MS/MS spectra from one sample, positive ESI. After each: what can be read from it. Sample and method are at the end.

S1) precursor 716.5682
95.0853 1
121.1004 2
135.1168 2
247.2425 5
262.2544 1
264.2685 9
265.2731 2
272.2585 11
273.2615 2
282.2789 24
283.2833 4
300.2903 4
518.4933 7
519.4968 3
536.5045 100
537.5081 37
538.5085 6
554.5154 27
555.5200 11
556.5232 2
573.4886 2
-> Ion formula C40H78NO9+; adduct and structure open. Retention 10.2 min.

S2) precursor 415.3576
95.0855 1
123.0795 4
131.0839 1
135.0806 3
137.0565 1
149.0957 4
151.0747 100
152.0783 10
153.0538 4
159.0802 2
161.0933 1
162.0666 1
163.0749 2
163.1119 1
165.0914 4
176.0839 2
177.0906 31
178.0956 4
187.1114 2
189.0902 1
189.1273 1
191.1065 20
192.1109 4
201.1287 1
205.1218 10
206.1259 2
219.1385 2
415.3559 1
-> Tentative composition C28H47O2+. Class: Prenol lipids. (p = 0.87). Retention 10.3 min.
Chance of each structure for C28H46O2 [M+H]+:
  0.22 CC(C)=CCCC(C)CCCC(C)CCCC1(C)CCc2cc(O)c(C)c(C)c2O1
  0.13 CC(C)=CCCC(C)CCCC(C)CCCC1(C)CCc2c(C)c(O)cc(C)c2O1
  0.65 other
Fragment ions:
  m/z 123.0795 C8H11O+
  m/z 149.0957 C10H13O+
  m/z 151.0747 C9H11O2+
  m/z 177.0906 C11H13O2+
  m/z 191.1065 C12H15O2+
  m/z 205.1218 C13H17O2+
  m/z 415.3559 precursor

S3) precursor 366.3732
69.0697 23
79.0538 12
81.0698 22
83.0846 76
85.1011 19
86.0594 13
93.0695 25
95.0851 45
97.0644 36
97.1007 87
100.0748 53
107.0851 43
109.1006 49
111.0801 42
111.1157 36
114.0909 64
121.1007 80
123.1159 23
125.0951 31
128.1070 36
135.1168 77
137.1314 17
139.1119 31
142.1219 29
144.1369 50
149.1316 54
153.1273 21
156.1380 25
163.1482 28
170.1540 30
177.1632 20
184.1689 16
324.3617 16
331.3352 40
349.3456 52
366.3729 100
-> Tentatively the lipid FA 24:1 amide (C24H47NO, [M+H]+). (p = 0.54). Retention 10.3 min.
Fragment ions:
  m/z 69.0697 C5H9+
  m/z 79.0538 C6H7+
  m/z 81.0698 C6H9+
  m/z 83.0846 C6H11+
  m/z 85.1011 C6H13+
  m/z 86.0594 C4H8NO+
  m/z 93.0695 C7H9+
  m/z 95.0851 C7H11+
  m/z 97.0644 C6H9O+
  m/z 97.1007 C7H13+
  m/z 100.0748 C5H10NO+
  m/z 107.0851 C8H11+
  m/z 109.1006 C8H13+
  m/z 111.0801 C7H11O+
  m/z 111.1157 C8H15+
  m/z 114.0909 C6H12NO+
  m/z 121.1007 C9H13+
  m/z 123.1159 C9H15+
  m/z 125.0951 C8H13O+
  m/z 128.1070 C7H14NO+
  m/z 135.1168 C10H15+
  m/z 137.1314 C10H17+
  m/z 139.1119 C9H15O+
  m/z 142.1219 C8H16NO+
  m/z 144.1369 C8H18NO+
  m/z 149.1316 C11H17+
  m/z 153.1273 C10H17O+
  m/z 156.1380 C9H18NO+
  m/z 163.1482 C12H19+
  m/z 170.1540 C10H20NO+
  m/z 177.1632 C13H21+
  m/z 184.1689 C11H22NO+
  m/z 324.3617 C22H46N+ (C2H2O lost)
  m/z 331.3352 C24H43+ (H2O + NH3 lost)
  m/z 349.3456 C24H45O+ (NH3 lost)
  m/z 366.3729 precursor

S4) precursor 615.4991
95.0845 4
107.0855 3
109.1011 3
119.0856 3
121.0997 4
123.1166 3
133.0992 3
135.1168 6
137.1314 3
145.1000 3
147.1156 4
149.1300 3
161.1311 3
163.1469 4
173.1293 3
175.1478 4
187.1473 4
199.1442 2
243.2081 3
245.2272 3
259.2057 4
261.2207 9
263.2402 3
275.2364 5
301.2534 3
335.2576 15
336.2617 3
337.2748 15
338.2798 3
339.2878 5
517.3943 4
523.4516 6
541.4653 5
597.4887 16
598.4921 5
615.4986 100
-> Ion formula C39H67O5+; adduct and structure open. Class: Glycerolipids. (p = 1.00). Retention 10.5 min.
Fragment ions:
  m/z 95.0845 C7H11+
  m/z 107.0855 C8H11+
  m/z 109.1011 C8H13+
  m/z 119.0856 C9H11+
  m/z 121.0997 C9H13+
  m/z 123.1166 C9H15+
  m/z 135.1168 C10H15+
  m/z 137.1314 C10H17+
  m/z 145.1000 C11H13+
  m/z 147.1156 C11H15+
  m/z 161.1311 C12H17+
  m/z 163.1469 C12H19+
  m/z 175.1478 C13H19+
  m/z 187.1473 C14H19+
  m/z 243.2081 C18H27+
  m/z 259.2057 C18H27O+
  m/z 261.2207 C18H29O+
  m/z 275.2364 C19H31O+
  m/z 335.2576 C21H35O3+
  m/z 339.2878 C21H39O3+
  m/z 615.4986 precursor

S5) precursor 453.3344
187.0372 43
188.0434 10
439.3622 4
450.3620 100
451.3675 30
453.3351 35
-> Tentative composition C28H46NaO3+. This ion alone may not settle the call. Much of the strong signal is not assigned to this ion. Retention 10.5 min.

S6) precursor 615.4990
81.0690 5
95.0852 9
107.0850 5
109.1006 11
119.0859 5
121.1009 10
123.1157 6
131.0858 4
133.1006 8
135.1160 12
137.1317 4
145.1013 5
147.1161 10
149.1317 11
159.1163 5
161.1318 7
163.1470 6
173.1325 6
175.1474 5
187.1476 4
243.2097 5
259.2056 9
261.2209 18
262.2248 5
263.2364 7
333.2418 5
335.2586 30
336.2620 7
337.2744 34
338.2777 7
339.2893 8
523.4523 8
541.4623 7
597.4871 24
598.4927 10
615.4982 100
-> Ion formula C39H67O5+; adduct and structure open. Class: Glycerolipids. (p = 1.00). Retention 10.5 min.
Fragment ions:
  m/z 81.0690 C6H9+
  m/z 95.0852 C7H11+
  m/z 107.0850 C8H11+
  m/z 109.1006 C8H13+
  m/z 119.0859 C9H11+
  m/z 121.1009 C9H13+
  m/z 123.1157 C9H15+
  m/z 131.0858 C10H11+
  m/z 133.1006 C10H13+
  m/z 135.1160 C10H15+
  m/z 137.1317 C10H17+
  m/z 145.1013 C11H13+
  m/z 147.1161 C11H15+
  m/z 149.1317 C11H17+
  m/z 159.1163 C12H15+
  m/z 161.1318 C12H17+
  m/z 163.1470 C12H19+
  m/z 173.1325 C13H17+
  m/z 175.1474 C13H19+
  m/z 187.1476 C14H19+
  m/z 243.2097 C18H27+
  m/z 259.2056 C18H27O+
  m/z 261.2209 C18H29O+
  m/z 263.2364 C18H31O+
  m/z 333.2418 C21H33O3+
  m/z 339.2893 C21H39O3+
  m/z 597.4871 C39H65O4+ (H2O lost)
  m/z 615.4982 precursor

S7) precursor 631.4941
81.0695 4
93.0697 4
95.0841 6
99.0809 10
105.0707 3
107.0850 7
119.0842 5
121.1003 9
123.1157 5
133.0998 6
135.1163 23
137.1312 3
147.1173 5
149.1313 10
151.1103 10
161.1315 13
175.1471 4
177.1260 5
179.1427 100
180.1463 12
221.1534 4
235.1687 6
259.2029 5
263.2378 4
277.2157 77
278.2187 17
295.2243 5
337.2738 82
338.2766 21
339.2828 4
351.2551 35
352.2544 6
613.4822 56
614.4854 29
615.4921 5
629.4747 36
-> Tentative composition C39H67O6+. Retention 10.5 min.
Fragment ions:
  m/z 93.0697 C7H9+
  m/z 95.0841 C7H11+
  m/z 99.0809 C6H11O+
  m/z 107.0850 C8H11+
  m/z 119.0842 C9H11+
  m/z 121.1003 C9H13+
  m/z 123.1157 C9H15+
  m/z 133.0998 C10H13+
  m/z 135.1163 C10H15+
  m/z 149.1313 C11H17+
  m/z 151.1103 C10H15O+
  m/z 161.1315 C12H17+
  m/z 177.1260 C12H17O+
  m/z 179.1427 C12H19O+
  m/z 221.1534 C14H21O2+
  m/z 235.1687 C15H23O2+
  m/z 259.2029 C18H27O+
  m/z 277.2157 C18H29O2+
  m/z 295.2243 C18H31O3+
  m/z 337.2738 C21H37O3+
  m/z 613.4822 C39H65O5+ (H2O lost)
  m/z 614.4854 C39H66O5+•

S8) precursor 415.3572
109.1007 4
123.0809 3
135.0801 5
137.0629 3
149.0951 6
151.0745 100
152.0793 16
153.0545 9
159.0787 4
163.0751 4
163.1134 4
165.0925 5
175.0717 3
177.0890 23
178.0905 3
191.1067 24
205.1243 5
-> Tentative composition C28H47O2+. Class: Prenol lipids. (p = 0.87). Retention 10.6 min.
Chance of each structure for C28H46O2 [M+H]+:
  0.22 CC(C)=CCCC(C)CCCC(C)CCCC1(C)CCc2cc(O)c(C)c(C)c2O1
  0.13 CC(C)=CCCC(C)CCCC(C)CCCC1(C)CCc2c(C)c(O)cc(C)c2O1
  0.65 other
Fragment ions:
  m/z 135.0801 C9H11O+
  m/z 149.0951 C10H13O+
  m/z 151.0745 C9H11O2+
  m/z 163.0751 C10H11O2+
  m/z 191.1067 C12H15O2+

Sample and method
Source given for the study: food metagenome
MS platform: maXis
Preparation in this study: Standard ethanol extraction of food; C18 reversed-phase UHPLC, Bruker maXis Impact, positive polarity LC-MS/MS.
Run details: material: food; method: C18 RP-UHPLC, positive polarity, maXis Impact; extract: ethanol
Study: GFOP - Food - Plate9 complex
Accession: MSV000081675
